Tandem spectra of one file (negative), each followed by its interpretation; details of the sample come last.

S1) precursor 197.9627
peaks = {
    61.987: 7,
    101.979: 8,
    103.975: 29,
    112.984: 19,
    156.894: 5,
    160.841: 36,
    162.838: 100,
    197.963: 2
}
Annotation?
Reads as inorganic or metal-containing ion. Estimated probability 0.80. The spectrum may be mixed. RT 32.3 min. CE 21.5.

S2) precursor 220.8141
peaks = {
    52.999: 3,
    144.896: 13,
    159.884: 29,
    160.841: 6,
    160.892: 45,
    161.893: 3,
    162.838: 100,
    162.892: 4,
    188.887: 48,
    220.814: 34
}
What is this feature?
Reads as inorganic or metal-containing ion. Estimated probability 0.80. The spectrum may be mixed. RT 32.3 min. CE 21.5.

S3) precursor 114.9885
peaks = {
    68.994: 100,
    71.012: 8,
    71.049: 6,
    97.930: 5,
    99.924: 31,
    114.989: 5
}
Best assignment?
Reads as inorganic or metal-containing ion. This scan alone may not settle the call. Estimated probability 0.77. RT 32.3 min. CE 21.5.

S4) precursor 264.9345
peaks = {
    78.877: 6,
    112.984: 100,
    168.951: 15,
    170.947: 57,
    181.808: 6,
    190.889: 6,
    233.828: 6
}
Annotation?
Reads as inorganic or metal-containing ion. Estimated probability 0.80. RT 32.3 min. CE 21.5.

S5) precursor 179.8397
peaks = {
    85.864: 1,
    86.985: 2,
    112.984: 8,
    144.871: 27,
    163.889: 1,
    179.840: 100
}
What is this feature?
Reads as inorganic or metal-containing ion. Estimated probability 0.80. RT 32.3 min. CE 21.5.

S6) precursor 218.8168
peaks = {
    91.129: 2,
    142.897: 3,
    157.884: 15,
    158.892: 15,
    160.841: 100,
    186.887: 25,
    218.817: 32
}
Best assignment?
Reads as inorganic or metal-containing ion. Estimated probability 0.80. RT 32.3 min. CE 21.5.

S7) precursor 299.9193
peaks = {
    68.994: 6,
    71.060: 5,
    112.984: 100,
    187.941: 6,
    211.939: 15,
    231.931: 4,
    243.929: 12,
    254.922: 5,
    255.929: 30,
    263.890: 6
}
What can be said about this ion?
Reads as inorganic or metal-containing ion. Estimated probability 0.80. RT 32.3 min. CE 21.5.

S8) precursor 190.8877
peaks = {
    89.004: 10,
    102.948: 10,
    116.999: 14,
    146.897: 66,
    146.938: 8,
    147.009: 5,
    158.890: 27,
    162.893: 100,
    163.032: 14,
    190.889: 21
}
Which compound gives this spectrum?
Reads as inorganic or metal-containing ion. Estimated probability 0.80. RT 32.3 min. CE 21.5.

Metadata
Sample origin: Solanum lycopersicum
Acquired on: Thermo Q Exactive Plus Orbitrap
Preparation in this study: Roots ground in liquid nitrogen, extracted with isopropanol/chloroform/water plus EquiSPLASH standard; C30 reversed-phase UHPLC, Q Exactive Plus, data-dependent MS/MS, positive and negative mode.
Sample metadata: extract: isopropanol/chloroform/methanol lipid extraction; method: C30 reversed phase, negative mode; material: roots; treatment: control (no waterlogging); strain: Moneymaker
Project: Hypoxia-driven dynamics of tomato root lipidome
